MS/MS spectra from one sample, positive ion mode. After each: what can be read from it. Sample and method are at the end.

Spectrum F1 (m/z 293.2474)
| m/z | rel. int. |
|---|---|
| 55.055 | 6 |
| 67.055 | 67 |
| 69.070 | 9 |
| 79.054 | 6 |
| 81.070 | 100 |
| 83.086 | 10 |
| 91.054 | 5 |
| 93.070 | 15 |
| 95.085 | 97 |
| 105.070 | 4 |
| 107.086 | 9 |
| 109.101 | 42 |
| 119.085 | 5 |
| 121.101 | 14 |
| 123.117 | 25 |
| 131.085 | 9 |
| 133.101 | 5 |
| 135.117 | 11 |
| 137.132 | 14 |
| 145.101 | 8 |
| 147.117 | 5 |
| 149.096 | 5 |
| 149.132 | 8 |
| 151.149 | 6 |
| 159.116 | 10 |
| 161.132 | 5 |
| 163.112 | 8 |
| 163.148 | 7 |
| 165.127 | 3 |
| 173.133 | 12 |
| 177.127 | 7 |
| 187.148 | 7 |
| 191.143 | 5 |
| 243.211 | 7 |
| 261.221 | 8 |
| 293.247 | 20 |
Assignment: Assigned ions: 95.085 C7H11+, 81.070 C6H9+, 67.055 C5H7+. A weak lead: FA 18:3 methyl ester, C19H32O2, [M+H]+. Elutes at 9.1 min.

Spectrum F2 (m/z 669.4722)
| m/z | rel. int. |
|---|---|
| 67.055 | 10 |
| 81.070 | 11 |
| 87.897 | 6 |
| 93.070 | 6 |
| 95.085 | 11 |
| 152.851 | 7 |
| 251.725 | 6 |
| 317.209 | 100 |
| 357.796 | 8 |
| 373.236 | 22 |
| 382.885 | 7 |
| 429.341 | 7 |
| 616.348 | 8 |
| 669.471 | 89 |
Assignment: Best ion formula, uncertain: C39H66NaO7+. The call may need more than this one scan. Elutes at 8.9 min.

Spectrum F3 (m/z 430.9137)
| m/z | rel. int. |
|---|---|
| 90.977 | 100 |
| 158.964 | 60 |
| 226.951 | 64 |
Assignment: Probably not a sample metabolite as such: salt cluster ion, C6H6O12Na7+. Elutes at 8.9 min.

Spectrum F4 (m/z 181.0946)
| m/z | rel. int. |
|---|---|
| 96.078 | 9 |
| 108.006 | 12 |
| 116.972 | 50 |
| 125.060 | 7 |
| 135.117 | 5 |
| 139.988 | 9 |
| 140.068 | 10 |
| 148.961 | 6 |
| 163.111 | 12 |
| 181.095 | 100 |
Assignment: Fragments: 140.068 C5H11NNaO2+, 125.060 C7H9O2+, 108.006 C3H3NNaO2+, 96.078 C4H11NNa+. Best ion formula, uncertain: C7H14N2NaO2+. Elutes at 9.1 min.

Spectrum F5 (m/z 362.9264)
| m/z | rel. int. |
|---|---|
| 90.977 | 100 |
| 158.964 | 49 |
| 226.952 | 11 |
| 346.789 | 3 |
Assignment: Probably not a sample metabolite as such: salt cluster ion, C5H5O10Na6+. Elutes at 9.3 min.

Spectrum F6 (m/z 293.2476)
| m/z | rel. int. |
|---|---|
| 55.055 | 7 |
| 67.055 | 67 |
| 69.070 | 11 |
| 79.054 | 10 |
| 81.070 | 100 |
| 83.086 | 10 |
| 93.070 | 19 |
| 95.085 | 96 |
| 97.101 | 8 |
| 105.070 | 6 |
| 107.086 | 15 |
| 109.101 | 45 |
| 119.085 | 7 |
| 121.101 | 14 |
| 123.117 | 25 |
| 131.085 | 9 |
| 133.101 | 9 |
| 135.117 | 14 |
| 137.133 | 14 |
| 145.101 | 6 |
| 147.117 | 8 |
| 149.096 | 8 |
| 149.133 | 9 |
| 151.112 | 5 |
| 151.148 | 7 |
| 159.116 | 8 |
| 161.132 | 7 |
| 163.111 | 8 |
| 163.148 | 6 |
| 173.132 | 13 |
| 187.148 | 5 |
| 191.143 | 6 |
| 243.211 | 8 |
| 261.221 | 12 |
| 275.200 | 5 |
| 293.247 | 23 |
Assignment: A weak lead: FA 18:3 methyl ester, C19H32O2, [M+H]+. Elutes at 8.7 min.

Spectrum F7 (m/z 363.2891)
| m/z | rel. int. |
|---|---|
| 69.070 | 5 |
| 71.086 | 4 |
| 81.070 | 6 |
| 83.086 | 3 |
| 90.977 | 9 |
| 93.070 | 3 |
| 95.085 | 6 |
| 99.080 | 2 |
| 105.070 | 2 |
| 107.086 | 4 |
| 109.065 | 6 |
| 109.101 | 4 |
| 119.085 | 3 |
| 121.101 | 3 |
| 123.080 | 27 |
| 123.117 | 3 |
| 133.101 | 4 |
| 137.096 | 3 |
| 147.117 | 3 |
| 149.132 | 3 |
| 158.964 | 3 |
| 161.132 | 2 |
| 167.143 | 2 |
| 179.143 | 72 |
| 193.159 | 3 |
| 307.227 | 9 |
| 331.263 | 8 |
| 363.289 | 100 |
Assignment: Tentatively methyl 11-(3,4-dimethyl-5-pentylfuran-2-yl)undec-10-enoate, CCCCCc1oc(C=CCCCCCCCCC(=O)OC)c(C)c1C or a related isomer (C23H38O3, [M+H]+). Elutes at 8.9 min.
Candidates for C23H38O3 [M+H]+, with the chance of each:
  methyl 11-(3,4-dimethyl-5-pentylfuran-2-yl)undec-10-enoate, CCCCCc1oc(C=CCCCCCCCCC(=O)OC)c(C)c1C 56%
  not listed 44%

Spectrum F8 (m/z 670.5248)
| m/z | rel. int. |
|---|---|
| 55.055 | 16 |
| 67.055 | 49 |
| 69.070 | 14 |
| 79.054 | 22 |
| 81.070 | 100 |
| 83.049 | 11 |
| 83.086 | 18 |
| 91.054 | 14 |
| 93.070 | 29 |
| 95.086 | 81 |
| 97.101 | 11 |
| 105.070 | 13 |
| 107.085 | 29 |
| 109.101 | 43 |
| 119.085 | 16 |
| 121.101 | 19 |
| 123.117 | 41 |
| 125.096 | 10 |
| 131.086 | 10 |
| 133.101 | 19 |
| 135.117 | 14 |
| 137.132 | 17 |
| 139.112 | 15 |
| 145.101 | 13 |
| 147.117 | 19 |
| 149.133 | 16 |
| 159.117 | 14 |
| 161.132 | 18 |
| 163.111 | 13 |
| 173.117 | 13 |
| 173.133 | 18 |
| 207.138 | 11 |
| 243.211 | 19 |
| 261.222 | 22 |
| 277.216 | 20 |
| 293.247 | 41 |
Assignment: Likely formula C38H68O8 ([M+NH4]+, ion C38H72NO8+). Elutes at 9.0 min.

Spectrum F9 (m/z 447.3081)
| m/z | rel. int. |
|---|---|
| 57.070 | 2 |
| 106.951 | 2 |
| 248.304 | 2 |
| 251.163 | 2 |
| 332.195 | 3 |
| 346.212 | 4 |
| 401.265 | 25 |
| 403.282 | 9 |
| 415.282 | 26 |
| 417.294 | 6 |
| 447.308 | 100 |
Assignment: Best ion formula, uncertain: C25H44NaO5+. A better scan would help confirm this. Elutes at 8.9 min.

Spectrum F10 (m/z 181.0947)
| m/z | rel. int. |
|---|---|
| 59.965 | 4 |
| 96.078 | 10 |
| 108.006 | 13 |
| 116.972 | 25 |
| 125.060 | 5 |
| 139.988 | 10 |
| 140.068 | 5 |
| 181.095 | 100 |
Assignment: Best ion formula, uncertain: C7H14N2NaO2+. Elutes at 9.5 min.

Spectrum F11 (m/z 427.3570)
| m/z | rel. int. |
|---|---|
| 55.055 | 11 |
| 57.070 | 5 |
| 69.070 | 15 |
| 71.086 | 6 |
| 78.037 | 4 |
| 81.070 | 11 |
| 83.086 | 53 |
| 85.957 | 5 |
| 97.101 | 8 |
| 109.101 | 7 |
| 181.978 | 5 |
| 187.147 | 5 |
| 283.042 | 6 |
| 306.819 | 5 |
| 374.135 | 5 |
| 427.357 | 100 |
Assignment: Peaks explained: 83.086 C6H11+, 69.070 C5H9+, 55.055 C4H7+. Likely formula C29H46O2 ([M+H]+, ion C29H47O2+). Elutes at 9.2 min.
Candidates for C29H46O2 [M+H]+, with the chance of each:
  7-Oxostigmasterol, CCC(C=CC(C)C1CCC2C3C(=O)C=C4CC(O)CCC4(C)C3CCC12C)C(C)C 23%
  6-Hydroxystigmasta-4,22-dien-3-one, CCC(C=CC(C)C1CCC2C3CC(O)C4=CC(=O)CCC4(C)C3CCC12C)C(C)C 17%
  CCC(C=CC(C)C1CCC2C3CC(=O)C4CC5OC5CC4(C)C3CCC12C)C(C)C 13%
  CCC(C=CC(C)C1CCC2C3CC=C4CC(O)CC(=O)C4(C)C3CCC12C)C(C)C 8%
  not listed 39%

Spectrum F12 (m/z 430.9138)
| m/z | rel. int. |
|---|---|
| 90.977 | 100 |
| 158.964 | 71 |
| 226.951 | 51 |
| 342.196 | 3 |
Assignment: Probably not a sample metabolite as such: salt cluster ion, C6H6O12Na7+. Elutes at 9.2 min.

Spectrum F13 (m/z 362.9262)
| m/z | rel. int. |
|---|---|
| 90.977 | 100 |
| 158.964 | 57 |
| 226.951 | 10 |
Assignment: Probably not a sample metabolite as such: salt cluster ion, C5H5O10Na6+. Elutes at 8.9 min.

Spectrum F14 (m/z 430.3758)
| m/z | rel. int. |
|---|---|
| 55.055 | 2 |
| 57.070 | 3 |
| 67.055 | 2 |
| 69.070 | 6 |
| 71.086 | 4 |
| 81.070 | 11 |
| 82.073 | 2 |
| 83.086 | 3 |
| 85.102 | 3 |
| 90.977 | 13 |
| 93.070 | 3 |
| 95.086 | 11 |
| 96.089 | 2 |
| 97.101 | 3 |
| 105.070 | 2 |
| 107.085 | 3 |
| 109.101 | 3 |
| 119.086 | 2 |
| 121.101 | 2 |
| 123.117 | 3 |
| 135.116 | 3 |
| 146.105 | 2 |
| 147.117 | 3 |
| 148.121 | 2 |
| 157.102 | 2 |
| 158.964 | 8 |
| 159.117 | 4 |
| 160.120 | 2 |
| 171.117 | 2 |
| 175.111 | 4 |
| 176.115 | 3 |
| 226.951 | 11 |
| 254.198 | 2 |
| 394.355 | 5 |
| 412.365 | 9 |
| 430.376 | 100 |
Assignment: Likely formula C29H48O2 ([M+H]+, ion C29H49O2+). What was isolated is the M+1 isotope of that ion. Elutes at 9.3 min.

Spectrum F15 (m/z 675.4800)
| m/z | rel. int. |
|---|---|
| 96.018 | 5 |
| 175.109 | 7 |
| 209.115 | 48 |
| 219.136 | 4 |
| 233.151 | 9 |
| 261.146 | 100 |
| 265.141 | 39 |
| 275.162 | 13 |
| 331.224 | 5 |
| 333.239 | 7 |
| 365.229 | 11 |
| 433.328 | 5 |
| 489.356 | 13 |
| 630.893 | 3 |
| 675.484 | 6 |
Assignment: Fragments: 261.146 C14H22NaO3+, 209.115 C10H18NaO3+. Best ion formula, uncertain: C38H68NaO8+. Elutes at 9.0 min.

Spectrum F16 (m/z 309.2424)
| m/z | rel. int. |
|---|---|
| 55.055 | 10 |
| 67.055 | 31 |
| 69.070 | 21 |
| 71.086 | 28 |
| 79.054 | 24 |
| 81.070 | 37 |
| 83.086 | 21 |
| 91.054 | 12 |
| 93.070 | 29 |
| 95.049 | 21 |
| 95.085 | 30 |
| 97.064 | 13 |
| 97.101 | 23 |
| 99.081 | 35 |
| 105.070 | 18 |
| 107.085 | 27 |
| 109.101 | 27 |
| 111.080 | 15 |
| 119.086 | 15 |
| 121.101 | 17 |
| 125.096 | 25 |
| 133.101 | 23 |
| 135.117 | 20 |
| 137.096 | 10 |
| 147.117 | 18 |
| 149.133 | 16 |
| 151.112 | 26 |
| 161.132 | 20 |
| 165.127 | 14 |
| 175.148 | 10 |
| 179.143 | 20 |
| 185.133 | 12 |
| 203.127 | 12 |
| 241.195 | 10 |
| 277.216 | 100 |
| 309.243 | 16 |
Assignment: Likely the lipid FA 18:3;O methyl ester (C19H32O3, [M+H]+). Elutes at 9.1 min.

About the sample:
Source given for the study: environmental samples
MS platform: Q Exactive
Study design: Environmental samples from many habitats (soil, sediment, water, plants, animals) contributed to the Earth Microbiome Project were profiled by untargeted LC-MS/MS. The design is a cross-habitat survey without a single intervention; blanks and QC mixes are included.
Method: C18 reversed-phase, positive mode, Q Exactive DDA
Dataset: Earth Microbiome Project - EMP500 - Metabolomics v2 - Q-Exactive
